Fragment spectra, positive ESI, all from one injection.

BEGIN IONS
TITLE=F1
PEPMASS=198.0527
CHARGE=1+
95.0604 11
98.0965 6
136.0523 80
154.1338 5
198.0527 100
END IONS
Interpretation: [M+K]+ of C7H13NO3, probably C2:0 N-Acyl 5-aminovaleric acid, CC(=O)NCCCCC(=O)O. This ion alone may not settle the call. Confidence 0.71. It comes off at 19 s.
Fragment ions: 98.0965 C6H12N+ (loss of CHKO3); 136.0523 C6H11KN+ (loss of CH2O3); 198.0527 precursor

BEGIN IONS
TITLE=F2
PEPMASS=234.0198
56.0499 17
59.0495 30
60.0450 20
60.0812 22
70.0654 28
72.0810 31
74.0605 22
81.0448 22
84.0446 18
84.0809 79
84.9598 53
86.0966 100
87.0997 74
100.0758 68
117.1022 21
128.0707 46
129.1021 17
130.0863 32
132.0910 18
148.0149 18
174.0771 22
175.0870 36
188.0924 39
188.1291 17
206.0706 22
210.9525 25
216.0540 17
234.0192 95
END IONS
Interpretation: Fragments with one fitting formula: 84.0446 C4H6NO+, 81.0448 C4H5N2+, 70.0654 C4H8N+, 59.0495 C3H7O+, 56.0499 C3H6N+. Often a marker: 84.0446 (glutamate or glutamine fragment), 70.0654 (proline immonium); isomers are possible. It comes off at 21 s.

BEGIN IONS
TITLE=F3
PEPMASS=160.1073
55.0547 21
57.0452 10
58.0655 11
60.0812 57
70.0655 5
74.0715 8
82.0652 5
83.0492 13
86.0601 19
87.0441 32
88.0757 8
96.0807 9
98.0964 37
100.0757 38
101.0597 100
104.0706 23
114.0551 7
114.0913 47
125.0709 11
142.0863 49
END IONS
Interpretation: Neutral losses: H2O + NH3 to 125.0709. Fragments with one fitting formula: 114.0913 C6H12NO+, 114.0551 C5H8NO2+, 104.0706 C4H10NO2+, 101.0597 C5H9O2+, 100.0757 C5H10NO+, 88.0757 C4H10NO+, 87.0441 C4H7O2+, 86.0601 C4H8NO+, 83.0492 C5H7O+, 74.0715 C2H8N3+, 70.0655 C4H8N+, 60.0812 C3H10N+, 58.0655 C3H8N+, 57.0452 C2H5N2+, 55.0547 C4H7+. It comes off at 24 s.

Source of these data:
Source given for the study: environmental samples
Instrument: Q Exactive
Method: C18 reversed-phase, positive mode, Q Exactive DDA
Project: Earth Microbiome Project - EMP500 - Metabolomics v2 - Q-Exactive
